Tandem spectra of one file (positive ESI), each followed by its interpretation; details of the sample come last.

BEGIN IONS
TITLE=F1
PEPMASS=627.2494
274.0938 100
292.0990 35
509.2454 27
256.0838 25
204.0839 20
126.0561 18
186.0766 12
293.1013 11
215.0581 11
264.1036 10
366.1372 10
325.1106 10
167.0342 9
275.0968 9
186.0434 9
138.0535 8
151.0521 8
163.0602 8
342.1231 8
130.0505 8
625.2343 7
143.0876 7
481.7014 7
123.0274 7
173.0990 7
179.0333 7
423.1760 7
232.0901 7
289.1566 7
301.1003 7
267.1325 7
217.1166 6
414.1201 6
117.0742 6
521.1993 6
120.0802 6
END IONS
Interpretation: Low-mass fragments fit 130.0505 C5H8NO3+, 126.0561 C6H8NO2+, 120.0802 C8H10N+. Observed at 75 s.

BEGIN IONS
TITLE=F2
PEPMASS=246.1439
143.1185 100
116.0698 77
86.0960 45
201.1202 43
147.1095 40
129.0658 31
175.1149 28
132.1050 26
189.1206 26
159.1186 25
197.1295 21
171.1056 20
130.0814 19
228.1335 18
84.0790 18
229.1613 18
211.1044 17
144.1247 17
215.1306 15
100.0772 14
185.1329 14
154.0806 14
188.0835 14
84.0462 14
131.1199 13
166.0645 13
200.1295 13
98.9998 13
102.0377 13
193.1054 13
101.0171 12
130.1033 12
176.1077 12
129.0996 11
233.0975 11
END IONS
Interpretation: Composition C10H20N3O4+; not identified further. This scan alone may not settle the call. Observed at 91 s.

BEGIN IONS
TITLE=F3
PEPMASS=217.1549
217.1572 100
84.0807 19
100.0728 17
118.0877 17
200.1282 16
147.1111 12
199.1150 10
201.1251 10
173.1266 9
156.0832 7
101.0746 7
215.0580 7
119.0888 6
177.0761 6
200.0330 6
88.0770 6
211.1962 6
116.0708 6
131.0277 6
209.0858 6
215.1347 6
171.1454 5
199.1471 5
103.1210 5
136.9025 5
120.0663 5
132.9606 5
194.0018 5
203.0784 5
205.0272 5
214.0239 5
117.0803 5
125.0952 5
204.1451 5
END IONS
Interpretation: Neutral losses: NH3 to 200.1282. Low-mass fragments fit 120.0663 C4H10NO3+, 116.0708 C5H10NO2+, 84.0807 C5H10N+. Observed at 69 s.

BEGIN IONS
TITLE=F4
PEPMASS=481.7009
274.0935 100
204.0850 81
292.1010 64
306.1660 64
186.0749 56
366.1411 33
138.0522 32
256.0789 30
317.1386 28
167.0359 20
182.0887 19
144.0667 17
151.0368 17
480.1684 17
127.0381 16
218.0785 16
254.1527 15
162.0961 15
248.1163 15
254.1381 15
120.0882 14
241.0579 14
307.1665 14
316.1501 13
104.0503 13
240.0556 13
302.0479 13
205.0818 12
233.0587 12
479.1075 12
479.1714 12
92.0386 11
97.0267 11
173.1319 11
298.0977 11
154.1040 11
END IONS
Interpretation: Low-mass fragments fit 104.0503 C7H6N+. Observed at 82 s.

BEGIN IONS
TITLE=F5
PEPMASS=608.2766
217.1190 100 C9H17N2O4+
405.1988 89 C16H29N4O8+
608.2739 45 C24H42N5O13+ precursor
204.0864 34 C8H14NO5+
166.0894 15
168.0668 14 C8H10NO3+
126.0534 13 C4H6N4O+•
406.2043 12
403.1922 12 C14H31N2O11+
268.0810 12 C12H14NO6+
138.0549 11 C7H8NO2+
186.0719 10 C3H12N3O6+
116.0712 9 C5H10NO2+
392.1671 9 C15H26N3O9+
216.0514 9
217.0772 9
132.1032 8
365.2059 8
218.1302 8
288.1151 8
387.1780 8
606.2502 8
199.1116 8 C14H15O+
283.1216 8 C20H15N2+
144.0651 7 C6H10NO3+
324.1726 7
290.1361 6 C11H20N3O6+
441.9652 6
243.0206 6
272.1361 6
165.1019 6 C9H13N2O+
80.9699 6
292.0536 6 C7H10N5O8+
492.6944 6
274.0783 5
307.1099 5
END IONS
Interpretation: Ion formula probably C24H42N5O13+. Observed at 77 s.
Candidates for C24H41N5O13 [M+H]+, with the chance of each: CC(=O)NC1C(OC(C)C(NC(=O)C2CCCN2C(=O)C(NC(=O)C(N)CO)C(C)O)C(=O)O)OC(CO)C(O)C1O (in silico), p=0.08 | COC(=O)C(CO)NC(=O)C(C)NC(=O)C(CC(=O)NC1OC(CO)C(O)C(O)C1NC(C)=O)NC(=O)OC(C)(C)C, p=0.04 | none of these, p=0.88

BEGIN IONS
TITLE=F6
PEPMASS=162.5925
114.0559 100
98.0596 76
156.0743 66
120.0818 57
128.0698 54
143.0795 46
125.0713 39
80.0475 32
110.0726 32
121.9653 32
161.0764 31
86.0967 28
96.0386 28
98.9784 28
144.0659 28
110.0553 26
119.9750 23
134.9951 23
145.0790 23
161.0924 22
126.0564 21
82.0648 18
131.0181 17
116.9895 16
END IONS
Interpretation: Unknown. Observed at 67 s.

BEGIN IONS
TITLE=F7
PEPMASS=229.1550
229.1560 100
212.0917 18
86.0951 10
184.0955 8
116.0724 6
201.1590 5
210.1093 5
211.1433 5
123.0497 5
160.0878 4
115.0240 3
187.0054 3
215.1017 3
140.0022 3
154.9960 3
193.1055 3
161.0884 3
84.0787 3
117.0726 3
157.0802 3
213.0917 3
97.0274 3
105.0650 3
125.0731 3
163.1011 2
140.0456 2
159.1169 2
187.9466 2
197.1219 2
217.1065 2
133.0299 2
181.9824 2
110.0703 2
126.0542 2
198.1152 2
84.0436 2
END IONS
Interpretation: Ion formula probably C11H21N2O3+. Observed at 79 s.

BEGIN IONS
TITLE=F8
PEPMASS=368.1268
235.1207 100 C13H17NO3+•
324.1420 96
307.1095 44 C15H19N2O3S+ loss of CH3NO2
160.0437 42 C6H10NO2S+
366.1735 34
136.0748 32 C8H10NO+
366.2183 32
106.0651 30 C7H8N+
325.1369 29
123.0549 27 C6H7N2O+
174.0571 25
368.1299 22 C16H22N3O5S+ precursor
339.2160 21
202.1054 20
147.0909 19 C9H11N2+
120.0854 18
86.0983 17
118.0870 15 C5H12NO2+
134.0601 15 C8H8NO+
209.1000 15 C12H17OS+
201.0936 14 C10H17O2S+
217.0697 14
247.1070 14 C13H15N2O3+
185.0837 14 C12H11NO+•
366.0996 14
142.8774 13
150.0568 13
252.1350 13 C12H18N3O3+
101.0758 13
221.0621 13
174.0346 13
336.1228 13
99.9554 12
215.0503 12 C11H9N3S+•
230.0840 12 C10H16NO3S+
251.1139 12 C13H17NO4+•
END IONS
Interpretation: Ion formula probably C16H22N3O5S+. This spectrum alone may not be enough to confirm it. Observed at 68 s.
Candidates for C16H21N3O5S [M+H]+, with the chance of each: CC1(C)SC(C(NC(=O)C(N)c2ccccc2)C(=O)O)NC1C(=O)O, p=0.29 | none of these, p=0.71

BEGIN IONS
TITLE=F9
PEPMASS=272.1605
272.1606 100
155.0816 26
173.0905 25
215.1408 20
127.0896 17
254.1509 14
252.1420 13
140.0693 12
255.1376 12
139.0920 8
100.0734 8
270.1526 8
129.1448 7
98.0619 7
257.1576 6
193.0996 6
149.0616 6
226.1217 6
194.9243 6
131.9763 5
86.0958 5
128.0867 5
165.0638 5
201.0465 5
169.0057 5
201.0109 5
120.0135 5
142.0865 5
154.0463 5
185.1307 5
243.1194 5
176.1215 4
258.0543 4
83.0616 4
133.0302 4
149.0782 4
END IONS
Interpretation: Ion formula probably C12H22N3O4+. This scan alone may not settle the call. Observed at 79 s.

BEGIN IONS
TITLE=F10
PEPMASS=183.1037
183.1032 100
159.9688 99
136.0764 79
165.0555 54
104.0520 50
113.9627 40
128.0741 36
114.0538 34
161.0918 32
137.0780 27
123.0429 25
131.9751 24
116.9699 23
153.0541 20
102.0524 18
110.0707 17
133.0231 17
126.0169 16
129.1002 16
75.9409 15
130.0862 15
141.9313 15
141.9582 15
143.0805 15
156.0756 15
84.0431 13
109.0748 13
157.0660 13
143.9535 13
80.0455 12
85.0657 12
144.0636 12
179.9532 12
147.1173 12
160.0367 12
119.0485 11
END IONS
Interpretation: Low-mass fragments fit 85.0657 C5H9O+. Observed at 65 s.

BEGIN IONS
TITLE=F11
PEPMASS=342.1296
116.0706 100 C5H10NO2+
342.1281 17 C14H20N3O7+ precursor
181.0612 15 C8H9N2O3+
117.0754 7
244.1308 5
227.0654 5 C9H11N2O5+
327.1682 5
199.0730 4
324.1349 4
171.0780 4
324.1529 4
231.0964 4
297.1581 4
166.0924 4
272.0627 4
136.0731 4
226.1152 3
227.1054 3
END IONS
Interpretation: Ion formula probably C14H20N3O7+. Observed at 75 s.
Candidates, with the chance of each: Glu-Asp-Pro, NC(CCC(=O)O)C(=O)NC(CC(=O)O)C(=O)N1CCCC1C(=O)O as [M+H-H2O]+, p=0.09 | O=C(O)CC(NC(=O)C1CCC(=O)N1)C(=O)N1CCCC1C(=O)O as [M+H]+ (in silico), p=0.03 | none of these, p=0.88

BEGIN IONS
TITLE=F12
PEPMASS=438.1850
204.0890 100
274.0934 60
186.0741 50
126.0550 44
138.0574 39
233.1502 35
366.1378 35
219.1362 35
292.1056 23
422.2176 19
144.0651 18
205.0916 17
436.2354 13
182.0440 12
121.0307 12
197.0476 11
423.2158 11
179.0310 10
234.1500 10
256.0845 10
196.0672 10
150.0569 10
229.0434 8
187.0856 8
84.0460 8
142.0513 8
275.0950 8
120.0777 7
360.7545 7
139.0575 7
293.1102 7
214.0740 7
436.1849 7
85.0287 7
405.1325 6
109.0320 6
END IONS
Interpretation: Low-mass fragments fit 144.0651 C6H10NO3+, 85.0287 C4H5O2+. Observed at 85 s.

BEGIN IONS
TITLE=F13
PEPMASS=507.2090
342.1298 100 C14H20N3O7+
116.0706 88 C5H10NO2+
166.0860 77 C9H12NO2+
120.0834 75
304.1499 20 C12H22N3O6+
343.1327 20
204.0860 19 C8H14NO5+
121.0849 15
163.0612 15
126.0540 12
144.0688 10 C9H8N2+•
181.0634 9
347.1301 8
118.0934 7
167.0901 7
344.1469 7
304.1130 7 C11H18N3O7+
146.1705 6
324.1137 6
110.0303 6
117.0735 6
126.0761 6
196.0574 6 C4H10N3O6+
211.0971 6
254.1686 6
303.1671 6 C12H23N4O5+
316.1808 6 C21H22N3+
346.1624 6 C14H24N3O7+
130.0841 6
174.0595 6
398.0918 6
136.0513 5 C6H6N3O+
215.1372 5
231.0770 5 C12H11N2O3+
505.2291 5
151.0374 5
END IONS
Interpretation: C23H31N4O9+; most likely C23H30N4O9 as [M+H]+. No structure assigned. Observed at 73 s.

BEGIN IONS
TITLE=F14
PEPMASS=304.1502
116.0701 100 C5H10NO2+
187.0726 64 C7H11N2O4+
304.1490 52 C12H22N3O6+ precursor
86.0965 45 C5H12N+
229.1198 40 C10H17N2O4+ loss of C2H5NO2
171.1161 40
201.1267 35
143.1179 32 C7H15N2O+
287.0847 32
159.0772 29 C6H11N2O3+
185.1262 27
185.1008 27
285.1558 26
156.0820 25 C11H10N+
143.0339 23 C6H7O4+
286.1374 21
156.0993 20
173.1306 20
132.1021 18 C6H14NO2+
225.0866 18 C10H13N2O4+ loss of C2H9NO2
141.0686 17
145.0618 17 C5H9N2O3+
158.0958 17 C11H12N+
268.1376 17
174.0835 16
205.0830 16 C7H13N2O5+ loss of C5H9NO
246.0898 16
144.0648 16 C6H10NO3+
176.0324 16
157.0980 15 C7H13N2O2+
294.1628 15
129.0988 15
270.1135 14
281.0766 13
289.0924 13
197.0934 13 C9H13N2O3+
END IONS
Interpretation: C12H22N3O6+; most likely C12H21N3O6 as [M+H]+. No structure assigned. Observed at 77 s.

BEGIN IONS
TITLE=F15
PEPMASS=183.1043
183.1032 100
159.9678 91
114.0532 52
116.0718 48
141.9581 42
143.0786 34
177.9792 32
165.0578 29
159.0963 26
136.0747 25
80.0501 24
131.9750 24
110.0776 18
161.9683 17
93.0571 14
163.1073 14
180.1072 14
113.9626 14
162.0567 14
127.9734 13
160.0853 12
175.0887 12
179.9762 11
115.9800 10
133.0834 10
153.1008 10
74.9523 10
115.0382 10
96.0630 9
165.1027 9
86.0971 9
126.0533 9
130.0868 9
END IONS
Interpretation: Unassigned. Observed at 88 s.

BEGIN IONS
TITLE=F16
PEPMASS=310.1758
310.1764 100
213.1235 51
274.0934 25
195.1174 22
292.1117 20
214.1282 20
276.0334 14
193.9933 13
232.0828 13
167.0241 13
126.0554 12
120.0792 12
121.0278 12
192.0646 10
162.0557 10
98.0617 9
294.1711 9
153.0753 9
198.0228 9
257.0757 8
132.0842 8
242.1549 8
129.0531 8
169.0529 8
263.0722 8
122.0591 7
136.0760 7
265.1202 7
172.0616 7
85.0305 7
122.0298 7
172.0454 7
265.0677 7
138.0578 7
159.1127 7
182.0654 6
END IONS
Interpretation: Ion formula probably C15H24N3O4+. This scan alone may not settle the call. Observed at 88 s.

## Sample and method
Organism: Mus musculus
Acquired on: maXis
Study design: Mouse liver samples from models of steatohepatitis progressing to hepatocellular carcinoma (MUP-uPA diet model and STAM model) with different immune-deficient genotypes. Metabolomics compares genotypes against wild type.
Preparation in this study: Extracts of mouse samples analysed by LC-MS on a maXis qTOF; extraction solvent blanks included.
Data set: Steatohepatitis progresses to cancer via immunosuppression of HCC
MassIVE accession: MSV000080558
